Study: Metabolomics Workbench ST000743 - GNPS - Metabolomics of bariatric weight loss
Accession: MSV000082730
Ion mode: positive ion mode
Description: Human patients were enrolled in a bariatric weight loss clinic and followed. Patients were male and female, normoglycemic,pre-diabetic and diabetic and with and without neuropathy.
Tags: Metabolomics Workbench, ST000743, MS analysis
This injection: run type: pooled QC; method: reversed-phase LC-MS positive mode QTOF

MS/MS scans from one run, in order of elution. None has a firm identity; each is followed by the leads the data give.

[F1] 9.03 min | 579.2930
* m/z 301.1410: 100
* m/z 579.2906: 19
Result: Likely Dibutyl phthalate, CCCCOC(=O)c1ccccc1C(=O)OCCCC or a close isomer (C16H22O4, [2M+Na]+). Class: Benzene and substituted derivatives. Another ion of the same compound would help confirm this. Estimated probability 0.81.
Assigned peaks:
- 301.1410 = C16H22NaO4+
- 579.2906 = C32H44NaO8+ precursor

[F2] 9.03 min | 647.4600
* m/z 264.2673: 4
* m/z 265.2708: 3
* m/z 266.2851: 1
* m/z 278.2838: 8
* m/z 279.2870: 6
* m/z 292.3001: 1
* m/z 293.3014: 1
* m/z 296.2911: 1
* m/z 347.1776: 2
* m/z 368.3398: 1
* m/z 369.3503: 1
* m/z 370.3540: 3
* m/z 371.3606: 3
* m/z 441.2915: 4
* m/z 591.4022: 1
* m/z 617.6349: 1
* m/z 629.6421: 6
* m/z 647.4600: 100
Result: Best ion formula, uncertain: C42H64O3P+. The call may need more than this one scan.

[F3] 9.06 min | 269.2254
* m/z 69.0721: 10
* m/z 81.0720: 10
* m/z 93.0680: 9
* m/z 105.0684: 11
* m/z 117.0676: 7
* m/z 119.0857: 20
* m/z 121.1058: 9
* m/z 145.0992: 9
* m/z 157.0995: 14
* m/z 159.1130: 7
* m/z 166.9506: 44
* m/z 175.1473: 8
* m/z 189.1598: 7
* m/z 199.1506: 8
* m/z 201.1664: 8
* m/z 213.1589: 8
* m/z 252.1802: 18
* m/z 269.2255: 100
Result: Small ions: 119.0857 C9H11+.

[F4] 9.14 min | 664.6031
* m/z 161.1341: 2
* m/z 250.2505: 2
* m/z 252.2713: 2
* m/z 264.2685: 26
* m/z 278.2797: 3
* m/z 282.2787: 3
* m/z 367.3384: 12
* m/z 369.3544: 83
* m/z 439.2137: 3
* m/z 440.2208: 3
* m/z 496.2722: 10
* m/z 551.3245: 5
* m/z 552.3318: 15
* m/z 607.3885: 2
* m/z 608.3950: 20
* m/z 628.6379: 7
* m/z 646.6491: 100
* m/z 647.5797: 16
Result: The ion is C45H78NO2+. A better scan would help confirm this.

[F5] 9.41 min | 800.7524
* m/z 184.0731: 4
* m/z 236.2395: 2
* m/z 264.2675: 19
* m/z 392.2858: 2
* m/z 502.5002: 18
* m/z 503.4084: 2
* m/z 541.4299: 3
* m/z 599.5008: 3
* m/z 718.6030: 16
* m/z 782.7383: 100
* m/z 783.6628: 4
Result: C52H98NO4+; most likely C52H97NO4 as [M+H]+. No structure assigned. Estimated probability 0.90.
Possible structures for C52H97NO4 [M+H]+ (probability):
- CCCCCC=CCC=CCCCCCCCC(=O)OCC(NC(=O)CCCCCCCCCCCCCCC)C(O)C=CCCCCCCCCCCCCC (in silico) 0.18
- none of these 0.82
Assigned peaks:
- 264.2675 = C18H34N+
- 502.5002 = C34H64NO+
- 782.7383 = C52H96NO3+ loss of H2O

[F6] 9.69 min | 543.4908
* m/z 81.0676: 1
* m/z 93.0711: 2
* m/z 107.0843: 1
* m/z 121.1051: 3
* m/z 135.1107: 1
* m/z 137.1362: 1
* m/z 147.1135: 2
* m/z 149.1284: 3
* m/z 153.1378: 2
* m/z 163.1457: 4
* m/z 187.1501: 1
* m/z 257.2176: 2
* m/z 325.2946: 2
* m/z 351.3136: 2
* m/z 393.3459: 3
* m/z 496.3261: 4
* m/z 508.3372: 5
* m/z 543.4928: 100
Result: Small ions: 153.1378 C9H17N2+, 149.1284 C6H17N2O2+.

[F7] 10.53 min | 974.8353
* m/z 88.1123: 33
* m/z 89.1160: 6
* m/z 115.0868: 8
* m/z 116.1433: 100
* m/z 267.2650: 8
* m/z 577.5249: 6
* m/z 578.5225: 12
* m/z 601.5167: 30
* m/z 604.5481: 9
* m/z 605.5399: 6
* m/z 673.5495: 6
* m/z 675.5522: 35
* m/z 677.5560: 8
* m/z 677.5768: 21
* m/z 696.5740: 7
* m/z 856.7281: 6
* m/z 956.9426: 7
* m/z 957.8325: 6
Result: Small ions: 116.1433 C7H18N+, 115.0868 C5H11N2O+, 88.1123 C5H14N+.

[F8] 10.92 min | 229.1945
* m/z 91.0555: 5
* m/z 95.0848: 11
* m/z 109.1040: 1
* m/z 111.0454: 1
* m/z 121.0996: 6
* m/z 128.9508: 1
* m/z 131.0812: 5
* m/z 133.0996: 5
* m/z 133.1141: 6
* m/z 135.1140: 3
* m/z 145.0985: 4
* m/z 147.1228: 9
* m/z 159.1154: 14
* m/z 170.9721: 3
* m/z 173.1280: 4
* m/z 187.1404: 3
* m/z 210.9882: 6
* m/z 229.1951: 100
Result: Best ion formula, uncertain: C17H25+. The call may need more than this one scan.
